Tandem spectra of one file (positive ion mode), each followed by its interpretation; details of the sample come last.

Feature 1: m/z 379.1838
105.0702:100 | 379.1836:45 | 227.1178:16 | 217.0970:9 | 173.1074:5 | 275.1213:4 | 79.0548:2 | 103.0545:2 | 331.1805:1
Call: Ion C23H27N2OS+, likely [M+H]+ of C23H26N2OS; structure open. It comes off at 4.6 min.
Peak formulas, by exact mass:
105.0702 = C8H9+
173.1074 = C11H13N2+
227.1178 = C14H15N2O+
275.1213 = C15H19N2OS+
379.1836 = C23H27N2OS+ precursor

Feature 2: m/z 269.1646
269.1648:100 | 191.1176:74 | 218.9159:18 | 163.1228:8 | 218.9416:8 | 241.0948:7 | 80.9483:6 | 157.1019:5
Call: Best ion formula, uncertain: C17H21N2O+. It comes off at 4.6 min.
Peak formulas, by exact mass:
157.1019 = C12H13+
163.1228 = C10H15N2+
191.1176 = C11H15N2O+
269.1648 = C17H21N2O+ precursor

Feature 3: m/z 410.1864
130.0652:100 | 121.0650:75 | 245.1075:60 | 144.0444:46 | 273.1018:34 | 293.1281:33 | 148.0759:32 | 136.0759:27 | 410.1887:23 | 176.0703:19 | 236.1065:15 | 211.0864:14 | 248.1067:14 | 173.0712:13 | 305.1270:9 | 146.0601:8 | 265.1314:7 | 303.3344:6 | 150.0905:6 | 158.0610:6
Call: Ion C26H24N3O2+, likely [M+H]+ of C26H23N3O2; structure open. It comes off at 4.6 min.
Peak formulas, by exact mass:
121.0650 = C8H9O+
130.0652 = C9H8N+
136.0759 = C8H10NO+
144.0444 = C9H6NO+
146.0601 = C9H8NO+
148.0759 = C9H10NO+
158.0610 = C10H8NO+
173.0712 = C10H9N2O+
176.0703 = C10H10NO2+
211.0864 = C13H11N2O+
236.1065 = C16H14NO+
245.1075 = C17H13N2+
248.1067 = C17H14NO+
273.1018 = C18H13N2O+
293.1281 = C18H17N2O2+
410.1887 = C26H24N3O2+ precursor

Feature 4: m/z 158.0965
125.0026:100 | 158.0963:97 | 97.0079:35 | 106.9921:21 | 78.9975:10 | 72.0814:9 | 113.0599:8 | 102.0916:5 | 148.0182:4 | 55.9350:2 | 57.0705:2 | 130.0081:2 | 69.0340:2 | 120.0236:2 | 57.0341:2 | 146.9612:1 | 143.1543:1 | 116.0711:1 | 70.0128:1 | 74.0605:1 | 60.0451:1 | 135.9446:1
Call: Formula: undetermined. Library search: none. It comes off at 4.7 min.

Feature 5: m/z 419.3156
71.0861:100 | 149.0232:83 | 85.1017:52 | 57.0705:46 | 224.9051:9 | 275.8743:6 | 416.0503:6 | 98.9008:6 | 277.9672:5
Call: Ion C26H43O4+, likely [M+H]+ of C26H42O4; structure open. Likely class: Benzene and substituted derivatives. It comes off at 4.7 min.
Chance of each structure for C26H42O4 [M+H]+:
Diisononyl phthalate, CC(C)CCCCCCOC(=O)c1ccccc1C(=O)OCCCCCCC(C)C: 0.30
Bis(3,5,5-trimethylhexyl) phthalate, CC(CCOC(=O)c1ccccc1C(=O)OCCC(C)CC(C)(C)C)CC(C)(C)C: 0.05
bis(2,4-dimethylheptyl) benzene-1,2-dicarboxylate, CCCC(C)CC(C)COC(=O)c1ccccc1C(=O)OCC(C)CC(C)CCC: 0.03
something else: 0.62
Peak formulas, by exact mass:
57.0705 = C4H9+
71.0861 = C5H11+
85.1017 = C6H13+
149.0232 = C8H5O3+

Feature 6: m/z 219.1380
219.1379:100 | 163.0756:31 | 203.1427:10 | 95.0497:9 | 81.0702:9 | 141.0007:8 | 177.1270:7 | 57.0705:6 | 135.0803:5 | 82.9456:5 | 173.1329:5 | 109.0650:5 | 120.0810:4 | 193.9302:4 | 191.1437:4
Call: Mass differences fit CO to 191.1437, C2H2O to 177.1270, CH2O2 to 173.1329, C4H8 to 163.0756. Formula candidates: C14H19O2+, score 0.84. Assuming C14H19O2+: main product ions: 191.1437 C13H19O+, 177.1270 C12H17O+, 173.1329 C13H17+, 163.0756 C10H11O2+, 135.0803 C9H11O+, 109.0650 C7H9O+, 95.0497 C6H7O+, 81.0702 C6H9+, 57.0705 C4H9+. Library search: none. It comes off at 4.7 min.

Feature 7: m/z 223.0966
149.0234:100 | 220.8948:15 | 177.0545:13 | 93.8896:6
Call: [M+H]+ of C12H14O4; best candidate, uncertain: Diethyl phthalate, CCOC(=O)c1ccccc1C(=O)OCC. It comes off at 4.8 min.
Chance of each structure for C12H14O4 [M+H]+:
Diethyl phthalate, CCOC(=O)c1ccccc1C(=O)OCC: 0.58
Monobutyl phthalate, CCCCOC(=O)c1ccccc1C(=O)O: 0.07
something else: 0.35
Peak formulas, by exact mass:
149.0234 = C8H5O3+
177.0545 = C10H9O3+

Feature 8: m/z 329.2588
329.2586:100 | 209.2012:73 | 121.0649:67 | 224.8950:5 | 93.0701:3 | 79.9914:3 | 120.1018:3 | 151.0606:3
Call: Ion C21H33N2O+, likely [M+H]+ of C21H32N2O; structure open. It comes off at 4.8 min.
Peak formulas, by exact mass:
93.0701 = C7H9+
121.0649 = C8H9O+
209.2012 = C13H25N2+
329.2586 = C21H33N2O+ precursor

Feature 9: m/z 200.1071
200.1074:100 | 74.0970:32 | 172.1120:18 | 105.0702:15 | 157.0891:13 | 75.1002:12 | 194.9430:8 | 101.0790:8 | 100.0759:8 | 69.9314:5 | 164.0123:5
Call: Ion C13H14NO+, likely [M+H]+ of C13H13NO; structure open. It comes off at 4.8 min.

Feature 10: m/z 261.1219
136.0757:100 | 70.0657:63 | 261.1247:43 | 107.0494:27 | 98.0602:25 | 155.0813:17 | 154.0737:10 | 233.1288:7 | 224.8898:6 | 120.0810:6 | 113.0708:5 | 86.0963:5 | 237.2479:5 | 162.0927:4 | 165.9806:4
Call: Tentatively cyclo(tyrosyl-prolyl), O=C1NC(Cc2ccc(O)cc2)C(=O)N2CCCC12 or a related isomer (C14H16N2O3, [M+H]+). Likely class: Carboxylic acids and derivatives. It comes off at 5.0 min.
Chance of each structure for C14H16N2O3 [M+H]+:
cyclo(tyrosyl-prolyl), O=C1NC(Cc2ccc(O)cc2)C(=O)N2CCCC12: 0.68
something else: 0.32
Peak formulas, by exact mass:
70.0657 = C4H8N+
86.0963 = C5H12N+
98.0602 = C5H8NO+
107.0494 = C7H7O+
113.0708 = C5H9N2O+
120.0810 = C8H10N+
136.0757 = C8H10NO+
155.0813 = C7H11N2O2+
233.1288 = C13H17N2O2+
261.1247 = C14H17N2O3+ precursor

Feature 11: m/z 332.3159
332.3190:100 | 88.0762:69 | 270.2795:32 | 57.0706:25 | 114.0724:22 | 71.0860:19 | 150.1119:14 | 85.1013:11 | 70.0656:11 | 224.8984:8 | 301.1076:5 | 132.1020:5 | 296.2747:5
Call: Low-mass fragments fit 132.1020 C6H14NO2+, 88.0762 C4H10NO+, 85.1013 C6H13+, 71.0860 C5H11+, 70.0656 C4H8N+. Commonly read as 70.0656 (proline immonium), though other structures fit. Formula: undetermined. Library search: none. It comes off at 5.0 min.

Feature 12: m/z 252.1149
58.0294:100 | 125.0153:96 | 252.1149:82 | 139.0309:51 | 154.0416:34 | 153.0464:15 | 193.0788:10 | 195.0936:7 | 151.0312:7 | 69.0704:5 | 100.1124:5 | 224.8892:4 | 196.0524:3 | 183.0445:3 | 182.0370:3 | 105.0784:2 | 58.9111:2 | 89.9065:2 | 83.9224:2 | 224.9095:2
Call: Ion C14H19ClNO+, likely [M+H]+ of C14H18ClNO; structure open. Likely class: Benzene and substituted derivatives. It comes off at 5.0 min.
Peak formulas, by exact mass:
58.0294 = C2H4NO+
69.0704 = C5H9+
100.1124 = C6H14N+
125.0153 = C7H6Cl+
139.0309 = C8H8Cl+
151.0312 = C9H8Cl+
153.0464 = C9H10Cl+
154.0416 = C8H9ClN+
193.0788 = C12H14Cl+
195.0936 = C12H16Cl+
252.1149 = C14H19ClNO+ precursor

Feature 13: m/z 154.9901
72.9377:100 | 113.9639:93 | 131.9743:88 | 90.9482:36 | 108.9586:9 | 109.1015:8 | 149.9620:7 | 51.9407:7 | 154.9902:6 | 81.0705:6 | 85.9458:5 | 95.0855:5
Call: Likely inorganic or metal-containing ion. It comes off at 5.1 min.

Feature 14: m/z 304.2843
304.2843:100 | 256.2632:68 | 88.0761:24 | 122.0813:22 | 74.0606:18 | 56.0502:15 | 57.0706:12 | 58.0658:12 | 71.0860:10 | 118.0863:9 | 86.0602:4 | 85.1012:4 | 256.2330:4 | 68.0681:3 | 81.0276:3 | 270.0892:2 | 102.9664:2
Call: Tentatively N,N-bis(2-hydroxyethyl)tridecan-1-amine oxide, CCCCCCCCCCCCC[N+]([O-])(CCO)CCO or a related isomer (C17H37NO3, [M+H]+). Likely class: Organonitrogen compounds. It comes off at 5.2 min.
Chance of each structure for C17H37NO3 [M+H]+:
N,N-bis(2-hydroxyethyl)tridecan-1-amine oxide, CCCCCCCCCCCCC[N+]([O-])(CCO)CCO: 0.56
something else: 0.44
Peak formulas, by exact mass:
56.0502 = C3H6N+
57.0706 = C4H9+
58.0658 = C3H8N+
71.0860 = C5H11+
74.0606 = C3H8NO+
85.1012 = C6H13+
86.0602 = C4H8NO+
88.0761 = C4H10NO+
118.0863 = C5H12NO2+
122.0813 = C4H12NO3+
256.2632 = C16H34NO+
304.2843 = C17H38NO3+ precursor

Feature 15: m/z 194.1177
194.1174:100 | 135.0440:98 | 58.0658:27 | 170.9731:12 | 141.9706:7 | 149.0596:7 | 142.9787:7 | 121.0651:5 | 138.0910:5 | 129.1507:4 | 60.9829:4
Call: [M]+ of C11H16NO2; best candidate, uncertain: (4-carboxyphenyl)methyl-trimethylazanium, C[N+](C)(C)Cc1ccc(C(=O)O)cc1. It comes off at 5.2 min.
Chance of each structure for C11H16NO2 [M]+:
(4-carboxyphenyl)methyl-trimethylazanium, C[N+](C)(C)Cc1ccc(C(=O)O)cc1: 0.55
(3-carboxyphenyl)methyl-trimethylazanium, C[N+](C)(C)Cc1cccc(C(=O)O)c1: 0.06
something else: 0.39
Peak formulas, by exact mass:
58.0658 = C3H8N+
121.0651 = C8H9O+
135.0440 = C8H7O2+
138.0910 = C8H12NO+
149.0596 = C9H9O2+
194.1174 = C11H16NO2+ precursor

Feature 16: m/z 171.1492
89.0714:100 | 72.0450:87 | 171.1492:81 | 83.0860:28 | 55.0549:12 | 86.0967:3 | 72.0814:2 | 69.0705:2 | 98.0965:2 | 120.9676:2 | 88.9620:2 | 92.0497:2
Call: Ion C9H19N2O+, likely [M+H]+ of C9H18N2O; structure open. It comes off at 5.3 min.
Chance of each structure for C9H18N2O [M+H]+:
3-Cyclohexyl-1,1-dimethylurea, CN(C)C(=O)NC1CCCCC1: 0.28
something else: 0.72
Peak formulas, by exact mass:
55.0549 = C4H7+
72.0450 = C3H6NO+
83.0860 = C6H11+
89.0714 = C3H9N2O+
171.1492 = C9H19N2O+ precursor

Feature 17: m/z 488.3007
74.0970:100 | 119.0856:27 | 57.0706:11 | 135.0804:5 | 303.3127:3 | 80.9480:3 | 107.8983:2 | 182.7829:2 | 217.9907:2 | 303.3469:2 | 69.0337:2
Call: Best ion formula, uncertain: C28H42NO6+. A better scan would help confirm this. It comes off at 5.3 min.
Peak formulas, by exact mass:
57.0706 = C4H9+
74.0970 = C4H12N+
119.0856 = C9H11+
135.0804 = C9H11O+

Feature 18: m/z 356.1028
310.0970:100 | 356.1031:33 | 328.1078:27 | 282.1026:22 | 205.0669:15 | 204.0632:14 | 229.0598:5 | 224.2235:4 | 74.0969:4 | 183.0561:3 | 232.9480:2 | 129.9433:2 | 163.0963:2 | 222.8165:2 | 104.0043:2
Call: Likely Pityriacitrin B, O=C(O)c1cc2c([nH]c3ccccc32)c(C(=O)c2c[nH]c3ccccc23)n1 (C21H13N3O3, [M+H]+). Likely class: Harmala alkaloids. It comes off at 5.3 min.
Chance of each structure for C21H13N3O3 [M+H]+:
Pityriacitrin B, O=C(O)c1cc2c([nH]c3ccccc32)c(C(=O)c2c[nH]c3ccccc23)n1: 0.72
something else: 0.28
Peak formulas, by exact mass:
282.1026 = C19H12N3+
310.0970 = C20H12N3O+
328.1078 = C20H14N3O2+
356.1031 = C21H14N3O3+ precursor

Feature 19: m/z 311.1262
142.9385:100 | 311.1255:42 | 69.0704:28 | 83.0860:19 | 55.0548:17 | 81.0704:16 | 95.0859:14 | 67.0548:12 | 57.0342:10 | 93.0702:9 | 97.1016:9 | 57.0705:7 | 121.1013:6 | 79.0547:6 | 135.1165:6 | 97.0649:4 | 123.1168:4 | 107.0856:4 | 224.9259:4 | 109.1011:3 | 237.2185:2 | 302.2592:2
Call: Low-mass fragments fit 135.1165 C10H15+, 121.1013 C9H13+, 97.1016 C7H13+, 95.0859 C7H11+, 93.0702 C7H9+, 83.0860 C6H11+, 81.0704 C6H9+, 79.0547 C6H7+, 69.0704 C5H9+, 67.0548 C5H7+, 55.0548 C4H7+. Formula: undetermined. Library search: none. It comes off at 5.3 min.

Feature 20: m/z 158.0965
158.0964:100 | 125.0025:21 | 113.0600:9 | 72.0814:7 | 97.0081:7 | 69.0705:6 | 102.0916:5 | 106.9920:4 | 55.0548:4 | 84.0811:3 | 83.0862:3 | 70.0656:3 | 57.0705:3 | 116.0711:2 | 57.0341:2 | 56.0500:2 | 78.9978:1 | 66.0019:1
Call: Best ion formula, uncertain: C11H12N+. Possibly formed in the source. It comes off at 5.4 min.

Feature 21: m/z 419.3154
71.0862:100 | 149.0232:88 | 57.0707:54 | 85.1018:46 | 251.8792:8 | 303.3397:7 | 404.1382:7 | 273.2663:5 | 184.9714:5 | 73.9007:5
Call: Ion C26H43O4+, likely [M+H]+ of C26H42O4; structure open. Likely class: Benzene and substituted derivatives. It comes off at 5.4 min.
Chance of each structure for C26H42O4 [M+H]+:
Diisononyl phthalate, CC(C)CCCCCCOC(=O)c1ccccc1C(=O)OCCCCCCC(C)C: 0.30
Bis(3,5,5-trimethylhexyl) phthalate, CC(CCOC(=O)c1ccccc1C(=O)OCCC(C)CC(C)(C)C)CC(C)(C)C: 0.05
bis(2,4-dimethylheptyl) benzene-1,2-dicarboxylate, CCCC(C)CC(C)COC(=O)c1ccccc1C(=O)OCC(C)CC(C)CCC: 0.03
something else: 0.62
Peak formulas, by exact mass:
57.0707 = C4H9+
71.0862 = C5H11+
85.1018 = C6H13+
149.0232 = C8H5O3+

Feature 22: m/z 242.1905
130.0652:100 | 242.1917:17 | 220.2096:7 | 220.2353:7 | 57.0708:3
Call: Ion C17H24N+, likely [M+H]+ of C17H23N; structure open. It comes off at 5.4 min.
Chance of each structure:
1-pentyl-2,3,4,9-tetrahydro-1H-carbazole, CCCCCC1CCCc2c1[nH]c1ccccc21 as [M+H]+: 0.14
2-octylisoquinolin-2-ium, CCCCCCCC[n+]1ccc2ccccc2c1 as [M]+: 0.05
1-hexyl-1,2,3,4-tetrahydrocyclopenta[b]indole, CCCCCCC1CCc2[nH]c3ccccc3c21 as [M+H]+: 0.04
something else: 0.77
Peak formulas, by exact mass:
130.0652 = C9H8N+
242.1917 = C17H24N+ precursor

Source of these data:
Sample origin: Escherichia coli
MS platform: Q Exactive HF
Preparation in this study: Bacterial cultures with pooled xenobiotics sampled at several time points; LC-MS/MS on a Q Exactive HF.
Method: Q Exactive HF
Time: time point 8
Dataset: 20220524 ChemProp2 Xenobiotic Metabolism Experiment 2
